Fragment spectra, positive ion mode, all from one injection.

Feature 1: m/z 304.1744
strong (>30%): 287.148 [C14H23O6+ (loss of NH3)] 113.059 [C6H9O2+] 181.085 199.096 [C10H15O4+]
medium (5-30%): 89.060 [C4H9O2+] 153.091 [C9H13O2+] 133.086 [C6H13O3+] 109.065 [C7H9O+] 81.070 [C6H9+] 127.075 [C7H11O2+] 259.143 243.122 [C12H19O5+ (loss of C2H7NO)]
weak (<5%): 304.177 [precursor] 137.059 169.085 99.044 231.149 155.070
Best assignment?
Tentative composition C14H26NO6+. (p = 0.62). tR 3.3 min.

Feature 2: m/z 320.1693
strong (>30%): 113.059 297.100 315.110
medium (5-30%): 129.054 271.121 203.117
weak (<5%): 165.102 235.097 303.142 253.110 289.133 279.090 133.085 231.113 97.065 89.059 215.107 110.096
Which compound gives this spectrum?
Likely formula C14H22O7 ([M+NH4]+, ion C14H26NO7+). Some main peaks are unassigned, so the spectrum may be mixed. tR 3.4 min.

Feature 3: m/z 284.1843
strong (>30%): 163.075
medium (5-30%): 111.044 [C6H7O2+] 249.148 [C15H21O3+ (loss of H2O + NH3)] 105.033 [C7H5O+] 231.137 [C15H19O2+ (loss of 2 H2O + NH3)] 95.085 [C7H11+] 267.154 163.111 [C11H15O+] 209.116 [C12H17O3+ (loss of C3H9NO)] 139.075 [C8H11O2+] 242.091 105.070 [C8H9+] 91.054 [C7H7+] 165.115 [C10H15NO+•] 107.049 [C7H7O+] 221.153 [C14H21O2+ (loss of CH5NO2)] 94.065 [C6H8N+] 266.216
Which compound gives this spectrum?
Tentative composition C15H26NO4+. (p = 0.61). tR 3.5 min.

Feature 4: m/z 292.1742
strong (>30%): 113.059 [C6H9O2+] 133.086 [C6H13O3+] 89.060 [C4H9O2+] 101.060 [C5H9O2+] 232.096
medium (5-30%): 204.101 [C12H14NO2+ (loss of CH12O4)] 292.177 [precursor] 190.086 [C11H12NO2+] 191.070
weak (<5%): 250.107 97.101 95.085 169.122 143.106 187.075 233.117 107.070 162.091
Which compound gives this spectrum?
Tentative composition C13H26NO6+. (p = 0.76). tR 3.6 min.

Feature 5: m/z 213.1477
strong (>30%): 195.137 [C12H19O2+ (loss of H2O)] 177.127 [C12H17O+ (loss of 2 H2O)] 119.085 [C9H11+ (loss of C3H10O3)] 135.116 [C10H15+ (loss of C2H6O3)] 149.132 [C11H17+ (loss of CH2O2 + H2O)] 137.096 [C9H13O+ (loss of C3H8O2)] 159.117 [C12H15+ (loss of 3 H2O)] 95.049 [C6H7O+] 111.080 [C7H11O+] 81.070 [C6H9+] 95.085 [C7H11+] 97.065 [C6H9O+] 121.101 [C9H13+ (loss of C3H8O3)] 93.070 [C7H9+] 107.085 [C8H11+]
medium (5-30%): 133.101 [C10H13+ (loss of C2H8O3)] 91.054 [C7H7+] 167.143 [C11H19O+ (loss of CH2O2)]
Best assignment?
Likely formula C12H20O3 ([M+H]+, ion C12H21O3+). (p = 0.88). tR 3.3 min.

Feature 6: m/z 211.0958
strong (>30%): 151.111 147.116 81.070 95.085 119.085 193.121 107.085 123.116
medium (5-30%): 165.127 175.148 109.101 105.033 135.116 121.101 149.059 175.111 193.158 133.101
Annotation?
Low-mass fragments fit 151.111 C10H15O+, 135.116 C10H15+, 133.101 C10H13+, 123.116 C9H15+, 121.101 C9H13+, 119.085 C9H11+, 109.101 C8H13+, 107.085 C8H11+, 95.085 C7H11+, 81.070 C6H9+. Formula: undetermined. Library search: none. tR 3.2 min.

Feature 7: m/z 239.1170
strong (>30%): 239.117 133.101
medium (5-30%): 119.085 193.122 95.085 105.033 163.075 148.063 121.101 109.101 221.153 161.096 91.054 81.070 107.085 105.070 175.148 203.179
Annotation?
Likely formula C15H14N2O ([M+H]+, ion C15H15N2O+). tR 3.6 min.

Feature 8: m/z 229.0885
strong (>30%): 229.087 [precursor] 211.078 [C11H15O2S+ (loss of H2O)] 165.091 [C10H13O2+ (loss of CH4OS)] 151.039 [C8H7O3+ (loss of C3H10S)] 151.086 95.085 [C7H11+] 177.091 [C11H13O2+ (loss of H4OS)]
medium (5-30%): 163.075 [C10H11O2+ (loss of CH6OS)] 105.070 [C8H9+] 169.031 [C8H9O2S+ (loss of C3H8O)] 212.106 109.101 [C8H13+] 137.060 [C8H9O2+ (loss of C3H8OS)] 105.033 [C7H5O+] 91.054 [C7H7+] 81.070 [C6H9+] 184.112 107.085 [C8H11+]
Best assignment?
Tentative composition C11H17O3S+. (p = 0.63). tR 3.3 min.

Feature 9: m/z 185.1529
strong (>30%): 84.960 109.101 [C8H13+ (loss of C3H8O2)]
medium (5-30%): 149.132 [C11H17+ (loss of 2 H2O)] 162.007 107.085 [C8H11+ (loss of C3H10O2)] 95.085 [C7H11+ (loss of C4H10O2)] 93.070 [C7H9+ (loss of C4H12O2)] 167.143 [C11H19O+ (loss of H2O)] 143.997 81.070 [C6H9+] 102.970 123.117 [C9H15+ (loss of C2H6O2)] 121.101 [C9H13+ (loss of C2H8O2)] 85.065 [C5H9O+] 185.152 [precursor] 83.085 [C6H11+] 114.956 120.981
Best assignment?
Likely formula C11H20O2 ([M+H]+, ion C11H21O2+). (p = 0.88). tR 3.6 min.

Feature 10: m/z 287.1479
strong (>30%): 287.149 [precursor] 89.060 [C4H9O2+] 133.086 [C6H13O3+] 113.059 [C6H9O2+]
medium (5-30%): 181.086 [C10H13O3+] 199.096 [C10H15O4+ (loss of C4H8O2)] 153.091 [C9H13O2+] 109.065 [C7H9O+] 127.075 [C7H11O2+] 81.070 [C6H9+] 137.060 [C8H9O2+]
weak (<5%): 86.096 243.123 137.071 87.044 91.054 155.071 99.044
Identity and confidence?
Tentative composition C14H23O6+. This spectrum alone may not be enough to confirm it. (p = 0.60). tR 3.2 min.

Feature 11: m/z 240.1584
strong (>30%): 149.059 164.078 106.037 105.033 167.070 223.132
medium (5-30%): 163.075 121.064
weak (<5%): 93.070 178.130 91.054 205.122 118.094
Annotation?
Ion formula C13H22NO3+; adduct and structure open. This scan alone may not settle the call. Some main peaks are unassigned, so the spectrum may be mixed. tR 3.5 min.

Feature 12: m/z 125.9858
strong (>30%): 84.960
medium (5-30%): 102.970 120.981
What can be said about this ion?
Reads as calcium adduct ion (CaC3H4NO2+). (p = 0.65). tR 3.3 min.

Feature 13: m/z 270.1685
strong (>30%): 253.143 [C14H21O4+ (loss of NH3)]
medium (5-30%): 163.075 83.085 [C6H11+] 107.085 [C8H11+] 105.033 [C7H5O+] 252.194 235.132 [C14H19O3+ (loss of H2O + NH3)] 197.080 [C10H13O4+ (loss of C4H11N)] 189.127 [C13H17O+ (loss of CH7NO3)]
weak (<5%): 228.101 109.101 [C8H13+] 207.137 117.091 81.070 143.070 121.101 217.122 111.080
Identity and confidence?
Likely formula C14H20O4 ([M+NH4]+, ion C14H24NO4+). (p = 0.73). tR 3.5 min.

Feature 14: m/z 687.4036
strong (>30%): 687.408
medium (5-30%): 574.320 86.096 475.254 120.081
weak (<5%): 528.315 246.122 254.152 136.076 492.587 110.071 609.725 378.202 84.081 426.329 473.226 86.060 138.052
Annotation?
Low-mass fragments fit 136.076 C8H10NO+, 120.081 C8H10N+, 110.071 C5H8N3+, 86.096 C5H12N+, 86.060 C4H8NO+, 84.081 C5H10N+. Commonly read as 120.081 (phenylalanine immonium), 86.096 (leucine or isoleucine immonium), though other structures fit. Formula: undetermined. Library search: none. tR 3.3 min.

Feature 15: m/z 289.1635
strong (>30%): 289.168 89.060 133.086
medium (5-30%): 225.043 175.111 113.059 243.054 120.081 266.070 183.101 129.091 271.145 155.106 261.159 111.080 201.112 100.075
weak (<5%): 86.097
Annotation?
Low-mass fragments fit 155.106 C9H15O2+, 133.086 C6H13O3+, 129.091 C7H13O2+, 120.081 C8H10N+, 113.059 C6H9O2+, 111.080 C7H11O+, 100.075 C5H10NO+, 89.060 C4H9O2+. Commonly read as 133.086 (polyethylene glycol unit), 89.060 (polyethylene glycol unit), though other structures fit. Formula: undetermined. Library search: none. tR 3.3 min.

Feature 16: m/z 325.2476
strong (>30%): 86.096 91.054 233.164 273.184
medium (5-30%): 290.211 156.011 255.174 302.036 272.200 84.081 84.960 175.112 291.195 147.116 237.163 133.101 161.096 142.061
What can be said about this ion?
Precursor loses H2O + NH3 to 290.211. Low-mass fragments fit 147.116 C11H15+, 133.101 C10H13+, 91.054 C7H7+, 86.096 C5H12N+, 84.081 C5H10N+. Commonly read as 91.054 (benzyl or tropylium), 86.096 (leucine or isoleucine immonium), though other structures fit. Tentative formulas, best first: C18H33N2O3+, score 0.13. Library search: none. tR 3.2 min.

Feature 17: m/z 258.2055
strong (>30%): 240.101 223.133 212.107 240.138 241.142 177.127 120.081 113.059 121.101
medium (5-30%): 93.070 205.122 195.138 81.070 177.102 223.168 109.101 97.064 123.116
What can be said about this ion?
Precursor loses H2O + NH3 to 223.168. Low-mass fragments fit 123.116 C9H15+, 113.059 C6H9O2+, 109.101 C8H13+, 97.064 C6H9O+, 81.070 C6H9+. Formula: undetermined. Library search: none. tR 3.2 min.

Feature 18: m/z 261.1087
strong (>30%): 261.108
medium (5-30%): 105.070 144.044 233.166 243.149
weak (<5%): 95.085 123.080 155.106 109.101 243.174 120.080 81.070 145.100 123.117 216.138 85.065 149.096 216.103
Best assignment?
Low-mass fragments fit 155.106 C9H15O2+, 149.096 C10H13O+, 123.117 C9H15+, 123.080 C8H11O+, 120.080 C8H10N+, 109.101 C8H13+, 105.070 C8H9+, 95.085 C7H11+, 85.065 C5H9O+, 81.070 C6H9+. Formula: undetermined. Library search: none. tR 3.5 min.

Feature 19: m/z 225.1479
strong (>30%): 147.055 109.101 [C8H13+] 149.132 [C11H17+ (loss of C2H4O3)] 95.085 [C7H11+] 107.085 [C8H11+] 165.127 [C11H17O+ (loss of C2H4O2)] 137.132 [C10H17+ (loss of C3H4O3)] 81.070 [C6H9+] 225.145 207.137 [C13H19O2+ (loss of H2O)] 121.101 [C9H13+] 189.163 123.116 [C9H15+]
medium (5-30%): 207.055 161.132 [C12H17+ (loss of CH2O2 + H2O)] 133.101 [C10H13+ (loss of C3H8O3)] 189.127 [C13H17O+ (loss of 2 H2O)] 147.117 [C11H15+ (loss of C2H6O3)]
Best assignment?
Ion formula C13H21O3+; adduct and structure open. (p = 1.00). tR 3.3 min.

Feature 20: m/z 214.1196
strong (>30%): 214.121 [precursor]
medium (5-30%): 141.000 172.075 [C11H10NO+ (loss of C3H6)] 91.054 [C7H7+] 149.940 158.027 161.132 117.070 [C9H9+ (loss of C5H7NO)] 131.085 [C10H11+ (loss of C4H5NO)] 172.111 [C12H14N+ (loss of C2H2O)]
weak (<5%): 169.101 [C13H13+ (loss of CH3NO)] 116.106 121.101 [C9H13+ (loss of C5H3NO)] 186.127 [C13H16N+ (loss of CO)] 105.069 [C8H9+] 131.048 [C9H7O+ (loss of C5H9N)] 81.070 [C6H9+] 95.085 [C7H11+]
Annotation?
Ion formula C14H16NO+; adduct and structure open. (p = 0.91). tR 3.6 min.

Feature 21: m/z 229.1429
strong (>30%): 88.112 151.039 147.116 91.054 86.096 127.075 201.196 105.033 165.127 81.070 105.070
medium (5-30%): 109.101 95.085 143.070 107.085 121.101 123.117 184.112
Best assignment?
Precursor loses CH2O2 + H2O to 165.127. Low-mass fragments fit 165.127 C11H17O+, 143.070 C7H11O3+, 127.075 C7H11O2+, 123.117 C9H15+, 121.101 C9H13+, 109.101 C8H13+, 107.085 C8H11+, 95.085 C7H11+, 88.112 C5H14N+, 86.096 C5H12N+, 81.070 C6H9+. Commonly read as 86.096 (leucine or isoleucine immonium), though other structures fit. Formula: undetermined. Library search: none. tR 3.2 min.

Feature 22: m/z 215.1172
strong (>30%): 215.117 [precursor] 105.070 [C8H9+] 109.101
medium (5-30%): 137.096 [C9H13O+ (loss of C4H2N2)] 159.020 119.085 [C9H11+ (loss of C4H4N2O)] 155.106 95.085 [C7H11+] 161.132 169.122 183.101 123.080 [C8H11O+ (loss of C5H4N2)] 151.075 91.054 [C7H7+] 179.143 165.091 99.044 81.070 [C6H9+]
What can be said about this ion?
Likely formula C13H14N2O ([M+H]+, ion C13H15N2O+). (p = 0.77). tR 3.2 min.

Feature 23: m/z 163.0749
strong (>30%): 105.033 [C7H5O+ (loss of C3H6O)] 163.075 [precursor]
weak (<5%): 94.028 135.080
What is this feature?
Likely formula C10H10O2 ([M+H]+, ion C10H11O2+). (p = 0.84). tR 3.3 min.
Candidates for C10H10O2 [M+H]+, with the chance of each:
- 1-(7-methoxycyclohepta-1,3,4,6-tetraen-1-yl)ethanone, COC1=CC=C=CC=C1C(C)=O (28%)
- Allyl benzoate, C=CCOC(=O)c1ccccc1 (17%)
- 3-methyl-2,4-benzodioxepine, CC1OC=c2ccccc2=CO1 (11%)
- not listed (44%)

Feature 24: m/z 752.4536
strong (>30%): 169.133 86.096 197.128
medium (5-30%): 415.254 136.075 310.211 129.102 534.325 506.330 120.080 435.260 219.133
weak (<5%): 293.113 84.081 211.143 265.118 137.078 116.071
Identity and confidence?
Low-mass fragments fit 169.133 C9H17N2O+, 136.075 C8H10NO+, 129.102 C6H13N2O+, 120.080 C8H10N+, 86.096 C5H12N+. Commonly read as 136.075 (tyrosine immonium), 86.096 (leucine or isoleucine immonium), though other structures fit. Formula: undetermined. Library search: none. tR 3.1 min.

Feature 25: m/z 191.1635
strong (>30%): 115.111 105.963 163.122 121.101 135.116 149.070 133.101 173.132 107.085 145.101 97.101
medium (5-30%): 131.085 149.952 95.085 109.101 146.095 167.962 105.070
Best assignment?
Tentative composition C10H23O3+. This spectrum alone may not be enough to confirm it. tR 3.3 min.

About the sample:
Species: Homo sapiens
Instrument: Q Exactive
Sample: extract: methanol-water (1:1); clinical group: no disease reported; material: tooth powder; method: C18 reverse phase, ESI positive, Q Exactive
Study: phase2 1000 teeth
MassIVE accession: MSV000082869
